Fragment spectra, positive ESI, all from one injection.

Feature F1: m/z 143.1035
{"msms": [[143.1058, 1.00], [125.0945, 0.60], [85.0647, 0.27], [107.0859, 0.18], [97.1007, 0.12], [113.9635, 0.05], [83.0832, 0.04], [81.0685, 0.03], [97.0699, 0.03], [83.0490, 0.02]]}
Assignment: Formula: undetermined. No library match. Retention 61 s.

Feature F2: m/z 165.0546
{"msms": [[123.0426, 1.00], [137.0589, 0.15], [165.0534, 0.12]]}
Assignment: Composition C9H9O3+; not identified further. This scan alone may not settle the call. Retention 93 s.

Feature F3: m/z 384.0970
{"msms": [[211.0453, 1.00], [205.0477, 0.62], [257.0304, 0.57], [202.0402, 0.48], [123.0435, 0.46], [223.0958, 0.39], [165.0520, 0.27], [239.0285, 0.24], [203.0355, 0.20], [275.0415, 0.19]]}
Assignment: Formula: undetermined. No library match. Retention 94 s.

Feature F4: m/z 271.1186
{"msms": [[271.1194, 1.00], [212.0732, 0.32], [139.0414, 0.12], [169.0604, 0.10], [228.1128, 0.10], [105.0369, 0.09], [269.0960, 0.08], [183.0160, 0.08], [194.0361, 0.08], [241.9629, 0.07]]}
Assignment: Precursor loses HNCO to 228.1128. Formula: undetermined. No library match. Retention 98 s.

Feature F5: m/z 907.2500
{"msms": [[301.0707, 1.00, "C16H13O6+"], [907.2484, 0.33, "C41H47O23+ (precursor)"], [745.1884, 0.09], [302.0764, 0.08], [301.0249, 0.08], [286.0493, 0.07], [287.0544, 0.06, "C15H11O6+"], [303.0747, 0.06], [350.9009, 0.06], [536.1667, 0.05]]}
Assignment: C41H47O23+; most likely C41H47O23 as [M]+. No structure assigned. Likely class: Flavonoids. This scan alone may not settle the call. Retention 137 s.
Chance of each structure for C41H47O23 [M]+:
  16% Peonidin 3-p-hydroxybenzoyl sophoroside-5-glucoside, COc1cc(-c2[o+]c3cc(O)cc(OC4OC(CO)C(O)C(O)C4O)c3cc2OC2OC(COC(=O)c3ccc(O)cc3)C(O)C(O)C2OC2OC(CO)C(O)C(O)C2O)ccc1O
  84% none of these

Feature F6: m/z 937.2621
{"msms": [[301.0712, 1.00, "C16H13O6+"], [937.2546, 0.29, "C42H49O24+ (precursor)"], [302.0775, 0.18], [463.1190, 0.11, "C29H19O6+"], [286.0496, 0.08], [337.1183, 0.04], [775.1989, 0.04], [464.1244, 0.03]]}
Assignment: Ion formula probably C42H49O24+. Retention 140 s.

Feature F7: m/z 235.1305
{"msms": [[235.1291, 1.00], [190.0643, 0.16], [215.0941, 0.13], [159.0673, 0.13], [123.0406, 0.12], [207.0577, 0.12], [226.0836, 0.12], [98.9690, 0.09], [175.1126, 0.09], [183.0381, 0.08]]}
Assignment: Formula: undetermined. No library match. Retention 176 s.

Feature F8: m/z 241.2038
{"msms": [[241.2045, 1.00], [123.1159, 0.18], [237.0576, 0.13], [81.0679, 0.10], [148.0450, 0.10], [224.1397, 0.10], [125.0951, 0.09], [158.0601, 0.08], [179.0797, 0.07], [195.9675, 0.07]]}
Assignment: Formula: undetermined. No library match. Retention 203 s.

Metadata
Organism or sample type: Homo sapiens
Acquired on: maXis
Preparation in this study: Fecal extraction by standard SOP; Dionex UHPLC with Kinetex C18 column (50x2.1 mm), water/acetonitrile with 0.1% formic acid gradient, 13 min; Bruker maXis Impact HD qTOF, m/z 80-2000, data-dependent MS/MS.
Material: feces
Study: Danone fermentation study
